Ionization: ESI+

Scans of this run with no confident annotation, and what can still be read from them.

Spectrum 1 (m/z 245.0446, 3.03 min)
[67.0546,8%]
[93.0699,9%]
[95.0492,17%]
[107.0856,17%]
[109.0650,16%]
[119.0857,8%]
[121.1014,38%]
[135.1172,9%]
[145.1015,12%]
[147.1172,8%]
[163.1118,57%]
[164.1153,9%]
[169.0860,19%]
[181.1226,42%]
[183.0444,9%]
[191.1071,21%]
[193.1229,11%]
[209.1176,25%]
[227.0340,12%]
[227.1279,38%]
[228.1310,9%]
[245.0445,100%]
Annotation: Losses from the precursor: H2O to 227.0340.

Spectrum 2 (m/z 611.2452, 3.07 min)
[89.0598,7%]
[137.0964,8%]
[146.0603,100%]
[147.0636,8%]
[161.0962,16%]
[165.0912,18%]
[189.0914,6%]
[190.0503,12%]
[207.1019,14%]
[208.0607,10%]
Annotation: Ion C28H39N2O13+, likely [M+NH4]+ of C28H35NO13; structure open.
Peak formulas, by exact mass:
  89.0598: C4H9O2+
  137.0964: C9H13O+
  146.0603: C9H8NO+
  161.0962: C11H13O+
  165.0912: C10H13O2+
  189.0914: C12H13O2+
  190.0503: C10H8NO3+
  207.1019: C12H15O3+
  208.0607: C10H10NO4+
Possible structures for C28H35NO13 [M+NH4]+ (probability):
  CC(=CC=CCC(C)C(O)CC(=O)O)C(=O)OCC1OC(OC2(C(=O)O)CC(=O)Nc3ccccc32)C(O)C(O)C1O: 41%
  none of these: 59%

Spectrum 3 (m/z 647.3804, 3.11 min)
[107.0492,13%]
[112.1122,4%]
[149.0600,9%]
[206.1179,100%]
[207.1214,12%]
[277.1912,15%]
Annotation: By mass alone: 107.0492 C7H7O+. Candidate ion formulas, none certain: C37H51N4O6+, score 0.14.

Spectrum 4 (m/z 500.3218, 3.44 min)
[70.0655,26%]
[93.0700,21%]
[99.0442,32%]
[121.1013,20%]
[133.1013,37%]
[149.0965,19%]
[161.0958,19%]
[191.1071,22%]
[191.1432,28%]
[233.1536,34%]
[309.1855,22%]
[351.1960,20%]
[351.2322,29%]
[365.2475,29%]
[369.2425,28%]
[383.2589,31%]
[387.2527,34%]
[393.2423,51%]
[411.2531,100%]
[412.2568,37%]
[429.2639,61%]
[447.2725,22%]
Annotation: Best ion formula, uncertain: C26H46NO8+.
Peak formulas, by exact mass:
  93.0700: C7H9+
  99.0442: C5H7O2+
  121.1013: C9H13+
  133.1013: C10H13+
  149.0965: C10H13O+
  161.0958: C11H13O+
  191.1071: C12H15O2+
  191.1432: C13H19O+
  233.1536: C15H21O2+
  351.2322: C24H31O2+ (loss of C2H15NO6)
  365.2475: C25H33O2+ (loss of CH13NO6)
  369.2425: C24H33O3+ (loss of C2H13NO5)
  383.2589: C25H35O3+ (loss of CH11NO5)
  387.2527: C24H35O4+ (loss of C2H11NO4)
  411.2531: C26H35O4+ (loss of H11NO4)
  429.2639: C26H37O5+ (loss of H9NO3)

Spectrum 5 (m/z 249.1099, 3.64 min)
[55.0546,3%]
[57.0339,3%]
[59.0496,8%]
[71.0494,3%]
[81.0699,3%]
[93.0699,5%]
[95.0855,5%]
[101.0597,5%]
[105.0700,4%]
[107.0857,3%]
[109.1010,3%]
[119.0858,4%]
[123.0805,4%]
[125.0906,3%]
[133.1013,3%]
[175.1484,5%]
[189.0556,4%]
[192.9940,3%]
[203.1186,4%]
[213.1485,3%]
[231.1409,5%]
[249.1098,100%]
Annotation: Ion C12H18NaO4+, likely [M+Na]+ of C12H18O4; structure open. Another ion of the same compound would help confirm this.
Peak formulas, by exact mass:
  55.0546: C4H7+ (loss of C8H11NaO4)
  57.0339: C3H5O+ (loss of C9H13NaO3)
  59.0496: C3H7O+ (loss of C9H11NaO3)
  71.0494: C4H7O+ (loss of C8H11NaO3)
  81.0699: C6H9+ (loss of C6H9NaO4)
  93.0699: C7H9+ (loss of C5H9NaO4)
  95.0855: C7H11+ (loss of C5H7NaO4)
  101.0597: C5H9O2+ (loss of C7H9NaO2)
  105.0700: C8H9+ (loss of C4H9NaO4)
  107.0857: C8H11+ (loss of C4H7NaO4)
  109.1010: C8H13+ (loss of C4H5NaO4)
  119.0858: C9H11+ (loss of C3H7NaO4)
  123.0805: C8H11O+ (loss of C4H7NaO3)
  133.1013: C10H13+ (loss of C2H5NaO4)
  249.1098: C12H18NaO4+ precursor

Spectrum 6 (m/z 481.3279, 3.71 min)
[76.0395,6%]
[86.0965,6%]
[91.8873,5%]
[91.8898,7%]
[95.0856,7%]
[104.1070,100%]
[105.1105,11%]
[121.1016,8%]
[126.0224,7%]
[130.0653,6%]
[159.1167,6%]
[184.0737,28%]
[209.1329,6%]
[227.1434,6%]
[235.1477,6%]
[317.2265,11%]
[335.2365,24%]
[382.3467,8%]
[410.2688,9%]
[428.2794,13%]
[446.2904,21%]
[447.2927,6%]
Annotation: Losses from the precursor: H2O + NH3 to 446.2904. By mass alone: 159.1167 C12H15+, 130.0653 C9H8N+, 121.1016 C9H13+, 104.1070 C5H14NO+, 95.0856 C7H11+, 86.0965 C5H12N+, 76.0395 C2H6NO2+. Commonly read as 104.1070 (choline), though other structures fit. Candidate ion formulas, none certain: C26H45N2O6+, score 0.26.

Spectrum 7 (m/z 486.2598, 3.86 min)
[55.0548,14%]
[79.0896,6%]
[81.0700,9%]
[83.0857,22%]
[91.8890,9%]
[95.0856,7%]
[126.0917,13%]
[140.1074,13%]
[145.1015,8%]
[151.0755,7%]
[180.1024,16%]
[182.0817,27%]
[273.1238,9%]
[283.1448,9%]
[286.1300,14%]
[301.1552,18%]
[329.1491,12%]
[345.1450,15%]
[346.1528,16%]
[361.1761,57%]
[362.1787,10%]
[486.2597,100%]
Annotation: Best ion formula, uncertain: C26H36N3O6+.
Peak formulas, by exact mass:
  55.0548: C4H7+
  81.0700: C6H9+
  83.0857: C6H11+
  95.0856: C7H11+
  126.0917: C7H12NO+
  140.1074: C8H14NO+
  145.1015: C11H13+
  151.0755: C9H11O2+
  180.1024: C10H14NO2+
  182.0817: C9H12NO3+
  273.1238: C15H17N2O3+
  283.1448: C17H19N2O2+
  301.1552: C17H21N2O3+ (loss of C9H15NO3)
  329.1491: C18H21N2O4+ (loss of C8H15NO2)
  345.1450: C18H21N2O5+ (loss of C8H15NO)
  346.1528: C18H22N2O5+•
  361.1761: C19H25N2O5+ (loss of C7H11NO)
  486.2597: C26H36N3O6+ precursor

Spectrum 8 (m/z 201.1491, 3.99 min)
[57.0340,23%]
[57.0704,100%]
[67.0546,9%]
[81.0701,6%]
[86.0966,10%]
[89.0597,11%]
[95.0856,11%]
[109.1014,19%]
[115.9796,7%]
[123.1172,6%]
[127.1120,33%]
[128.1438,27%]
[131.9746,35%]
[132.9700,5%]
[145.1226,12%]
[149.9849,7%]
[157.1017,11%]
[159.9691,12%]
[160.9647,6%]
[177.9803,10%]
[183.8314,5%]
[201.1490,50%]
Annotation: Ion C11H21O3+, likely [M+H]+ of C11H20O3; structure open.
Peak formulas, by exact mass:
  57.0340: C3H5O+ (loss of C8H16O2)
  57.0704: C4H9+ (loss of C7H12O3)
  67.0546: C5H7+ (loss of C6H14O3)
  81.0701: C6H9+ (loss of C5H12O3)
  95.0856: C7H11+ (loss of C4H10O3)
  109.1014: C8H13+ (loss of C3H8O3)
  123.1172: C9H15+ (loss of C2H6O3)
  127.1120: C8H15O+ (loss of C3H6O2)
  145.1226: C8H17O2+ (loss of C3H4O)
  201.1490: C11H21O3+ precursor

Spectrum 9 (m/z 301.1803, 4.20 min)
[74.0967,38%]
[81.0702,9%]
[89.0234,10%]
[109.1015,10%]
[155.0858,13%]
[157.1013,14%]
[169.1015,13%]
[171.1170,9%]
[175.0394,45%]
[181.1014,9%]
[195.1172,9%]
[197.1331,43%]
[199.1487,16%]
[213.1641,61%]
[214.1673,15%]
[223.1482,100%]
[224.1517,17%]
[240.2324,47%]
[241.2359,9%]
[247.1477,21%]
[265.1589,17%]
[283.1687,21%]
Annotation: Tentatively Cc1ccc2c(c1)C=CC(C)C2CCC1CC(O)CC(=O)O1 (C19H24O3, [M+H]+).
Peak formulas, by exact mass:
  81.0702: C6H9+
  89.0234: C3H5O3+
  109.1015: C8H13+ (loss of C11H12O3)
  155.0858: C12H11+ (loss of C7H14O3)
  157.1013: C12H13+ (loss of C7H12O3)
  169.1015: C13H13+ (loss of C6H12O3)
  171.1170: C13H15+ (loss of C6H10O3)
  175.0394: C10H7O3+ (loss of C9H18)
  181.1014: C14H13+ (loss of C5H12O3)
  195.1172: C15H15+ (loss of C4H10O3)
  197.1331: C15H17+ (loss of C4H8O3)
  199.1487: C15H19+ (loss of C4H6O3)
  213.1641: C16H21+ (loss of C3H4O3)
  223.1482: C17H19+ (loss of C2H6O3)
  247.1477: C19H19+ (loss of 3 H2O)
  265.1589: C19H21O+ (loss of 2 H2O)
Possible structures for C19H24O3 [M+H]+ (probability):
  Cc1ccc2c(c1)C=CC(C)C2CCC1CC(O)CC(=O)O1: 50%
  none of these: 50%

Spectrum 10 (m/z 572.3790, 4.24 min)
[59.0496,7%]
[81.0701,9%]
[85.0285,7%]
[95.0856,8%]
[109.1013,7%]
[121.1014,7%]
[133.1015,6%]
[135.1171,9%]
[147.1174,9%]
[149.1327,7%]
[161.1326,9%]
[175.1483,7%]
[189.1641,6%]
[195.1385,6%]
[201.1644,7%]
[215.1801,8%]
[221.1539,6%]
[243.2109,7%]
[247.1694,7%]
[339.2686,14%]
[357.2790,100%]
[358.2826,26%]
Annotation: Ion formula C30H54NO9+; adduct and structure open. Some main peaks are unassigned, so the spectrum may be mixed.

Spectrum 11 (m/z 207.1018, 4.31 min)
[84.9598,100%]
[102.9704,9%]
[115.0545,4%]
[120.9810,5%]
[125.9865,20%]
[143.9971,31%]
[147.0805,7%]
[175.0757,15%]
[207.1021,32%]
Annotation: Best ion formula, uncertain: C12H15O3+. May be an in-source fragment. Some main peaks are unassigned, so the spectrum may be mixed.

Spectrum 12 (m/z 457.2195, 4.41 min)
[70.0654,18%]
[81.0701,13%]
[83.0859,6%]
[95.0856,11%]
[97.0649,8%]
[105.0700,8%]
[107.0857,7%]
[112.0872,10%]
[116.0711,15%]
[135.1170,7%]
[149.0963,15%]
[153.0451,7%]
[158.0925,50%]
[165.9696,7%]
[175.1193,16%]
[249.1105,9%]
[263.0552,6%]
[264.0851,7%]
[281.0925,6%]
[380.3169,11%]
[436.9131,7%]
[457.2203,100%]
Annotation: By mass alone: 158.0925 C6H12N3O2+, 149.0963 C10H13O+, 135.1170 C10H15+, 116.0711 C5H10NO2+, 112.0872 C5H10N3+, 107.0857 C8H11+, 105.0700 C8H9+, 97.0649 C6H9O+, 95.0856 C7H11+, 83.0859 C6H11+, 81.0701 C6H9+, 70.0654 C4H8N+. Commonly read as 70.0654 (proline immonium), though other structures fit. Candidate ion formulas, none certain: C22H29N6O5+, score 0.32.

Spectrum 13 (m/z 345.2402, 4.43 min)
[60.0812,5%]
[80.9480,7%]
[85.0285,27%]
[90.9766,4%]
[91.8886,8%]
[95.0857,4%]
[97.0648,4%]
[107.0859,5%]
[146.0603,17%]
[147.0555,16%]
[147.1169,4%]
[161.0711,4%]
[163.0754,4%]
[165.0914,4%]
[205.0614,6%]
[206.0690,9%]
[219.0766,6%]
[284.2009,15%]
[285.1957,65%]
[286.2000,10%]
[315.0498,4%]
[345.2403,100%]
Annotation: By mass alone: 165.0914 C10H13O2+, 147.1169 C11H15+, 107.0859 C8H11+, 97.0648 C6H9O+, 95.0857 C7H11+, 85.0285 C4H5O2+, 60.0812 C3H10N+. Commonly read as 85.0285 (the acylcarnitine marker), though other structures fit.

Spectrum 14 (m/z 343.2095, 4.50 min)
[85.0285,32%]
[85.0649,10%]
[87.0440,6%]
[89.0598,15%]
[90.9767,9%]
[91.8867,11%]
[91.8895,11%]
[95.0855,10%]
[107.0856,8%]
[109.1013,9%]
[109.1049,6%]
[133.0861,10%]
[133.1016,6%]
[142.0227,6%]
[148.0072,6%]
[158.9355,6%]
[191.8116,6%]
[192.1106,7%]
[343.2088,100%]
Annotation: By mass alone: 133.1016 C10H13+, 133.0861 C6H13O3+, 109.1013 C8H13+, 107.0856 C8H11+, 95.0855 C7H11+, 89.0598 C4H9O2+, 87.0440 C4H7O2+, 85.0649 C5H9O+, 85.0285 C4H5O2+. Commonly read as 133.0861 (polyethylene glycol unit), 89.0598 (polyethylene glycol unit), though other structures fit.

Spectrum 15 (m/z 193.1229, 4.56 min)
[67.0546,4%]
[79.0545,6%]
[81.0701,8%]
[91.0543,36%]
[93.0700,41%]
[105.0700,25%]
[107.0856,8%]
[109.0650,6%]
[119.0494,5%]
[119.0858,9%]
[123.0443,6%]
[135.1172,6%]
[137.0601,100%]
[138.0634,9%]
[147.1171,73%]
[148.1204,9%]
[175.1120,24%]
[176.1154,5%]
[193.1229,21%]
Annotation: Tentatively Senkyunolide A, CCCCC1OC(=O)C2=C1CCC=C2 (C12H16O2, [M+H]+).
Peak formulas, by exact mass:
  67.0546: C5H7+ (loss of C7H10O2)
  79.0545: C6H7+ (loss of C6H10O2)
  81.0701: C6H9+ (loss of C6H8O2)
  91.0543: C7H7+ (loss of C5H10O2)
  93.0700: C7H9+ (loss of C5H8O2)
  105.0700: C8H9+ (loss of C4H8O2)
  107.0856: C8H11+ (loss of C4H6O2)
  109.0650: C7H9O+ (loss of C5H8O)
  119.0494: C8H7O+ (loss of C4H10O)
  119.0858: C9H11+ (loss of C3H6O2)
  123.0443: C7H7O2+ (loss of C5H10)
  135.1172: C10H15+ (loss of C2H2O2)
  137.0601: C8H9O2+ (loss of C4H8)
  147.1171: C11H15+ (loss of CH2O2)
  175.1120: C12H15O+ (loss of H2O)
  193.1229: C12H17O2+ precursor
Possible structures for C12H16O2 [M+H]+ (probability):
  Senkyunolide A, CCCCC1OC(=O)C2=C1CCC=C2: 59%
  none of these: 41%

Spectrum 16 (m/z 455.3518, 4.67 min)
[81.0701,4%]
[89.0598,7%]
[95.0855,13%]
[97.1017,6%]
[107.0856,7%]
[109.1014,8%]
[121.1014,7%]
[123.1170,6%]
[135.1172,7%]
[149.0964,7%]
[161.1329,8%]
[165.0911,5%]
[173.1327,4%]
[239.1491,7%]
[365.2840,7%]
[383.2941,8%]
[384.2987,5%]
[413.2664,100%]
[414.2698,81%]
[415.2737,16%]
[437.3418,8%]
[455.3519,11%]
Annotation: Ion formula C30H47O3+; adduct and structure open. Some main peaks are unassigned, so the spectrum may be mixed.

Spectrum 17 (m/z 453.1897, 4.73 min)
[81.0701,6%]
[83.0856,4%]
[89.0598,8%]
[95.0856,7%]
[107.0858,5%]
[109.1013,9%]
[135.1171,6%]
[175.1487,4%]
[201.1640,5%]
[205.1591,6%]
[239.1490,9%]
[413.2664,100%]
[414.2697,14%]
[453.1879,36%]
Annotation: By mass alone: 135.1171 C10H15+, 109.1013 C8H13+, 95.0856 C7H11+, 89.0598 C4H9O2+, 81.0701 C6H9+.

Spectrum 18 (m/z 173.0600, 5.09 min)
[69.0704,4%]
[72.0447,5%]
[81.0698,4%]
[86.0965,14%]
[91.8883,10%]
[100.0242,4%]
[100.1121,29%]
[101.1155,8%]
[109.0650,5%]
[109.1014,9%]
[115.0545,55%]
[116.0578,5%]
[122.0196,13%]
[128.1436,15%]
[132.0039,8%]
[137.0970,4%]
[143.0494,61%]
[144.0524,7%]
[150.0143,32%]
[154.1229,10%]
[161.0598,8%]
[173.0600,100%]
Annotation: Losses from the precursor: CH2O to 143.0494. By mass alone: 115.0545 C9H7+, 109.0650 C7H9O+.

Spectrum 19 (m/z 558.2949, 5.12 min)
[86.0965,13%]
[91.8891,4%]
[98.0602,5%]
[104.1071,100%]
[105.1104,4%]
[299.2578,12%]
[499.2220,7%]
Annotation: A weak lead: LPC 18:2, C26H50NO7P, [M+K]+.
Peak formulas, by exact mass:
  86.0965: C5H12N+
  98.0602: C5H8NO+
  104.1071: C5H14NO+
  299.2578: C18H35O3+
  499.2220: C23H41KO7P+ (loss of C3H9N)

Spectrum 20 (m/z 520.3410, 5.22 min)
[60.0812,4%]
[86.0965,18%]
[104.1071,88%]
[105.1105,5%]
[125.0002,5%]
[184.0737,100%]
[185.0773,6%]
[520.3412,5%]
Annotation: A weak lead: LPC 18:2, C26H50NO7P, [M+H]+.
Peak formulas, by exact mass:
  60.0812: C3H10N+
  86.0965: C5H12N+
  104.1071: C5H14NO+
  125.0002: C2H6O4P+
  184.0737: C5H15NO4P+
  520.3412: C26H51NO7P+ precursor

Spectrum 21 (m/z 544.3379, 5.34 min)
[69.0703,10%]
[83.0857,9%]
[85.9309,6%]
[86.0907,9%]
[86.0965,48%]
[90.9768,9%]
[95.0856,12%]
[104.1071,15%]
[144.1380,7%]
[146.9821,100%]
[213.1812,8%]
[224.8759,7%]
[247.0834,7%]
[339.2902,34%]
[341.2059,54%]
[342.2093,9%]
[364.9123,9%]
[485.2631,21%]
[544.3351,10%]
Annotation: Ion C26H52NNaO7P+, likely [M+Na]+ of C26H52NO7P; structure open.
Peak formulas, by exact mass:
  69.0703: C5H9+
  83.0857: C6H11+
  86.0965: C5H12N+
  95.0856: C7H11+
  104.1071: C5H14NO+
  144.1380: C8H18NO+
  146.9821: C2H5NaO4P+
  339.2902: C21H39O3+
  485.2631: C23H43NaO7P+ (loss of C3H9N)
  544.3351: C26H52NNaO7P+ precursor

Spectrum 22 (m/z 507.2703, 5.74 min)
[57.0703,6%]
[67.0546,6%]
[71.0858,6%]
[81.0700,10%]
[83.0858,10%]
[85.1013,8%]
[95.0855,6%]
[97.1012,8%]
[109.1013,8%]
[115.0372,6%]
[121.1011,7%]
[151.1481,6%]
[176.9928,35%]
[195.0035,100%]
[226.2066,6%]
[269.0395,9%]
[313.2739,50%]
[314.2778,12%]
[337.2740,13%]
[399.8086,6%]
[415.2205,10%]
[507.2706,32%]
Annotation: Probably LPG 16:0, C22H45O9P, as [M+Na]+.
Peak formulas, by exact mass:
  57.0703: C4H9+
  67.0546: C5H7+
  71.0858: C5H11+
  81.0700: C6H9+
  83.0858: C6H11+
  85.1013: C6H13+
  95.0855: C7H11+
  97.1012: C7H13+
  109.1013: C8H13+
  115.0372: C3H8NaO3+
  121.1011: C9H13+
  151.1481: C11H19+
  176.9928: C3H7NaO5P+
  195.0035: C3H9NaO6P+
  313.2739: C19H37O3+ (loss of C3H8NaO6P)
  337.2740: C21H37O3+ (loss of CH8NaO6P)
  507.2706: C22H45NaO9P+ precursor
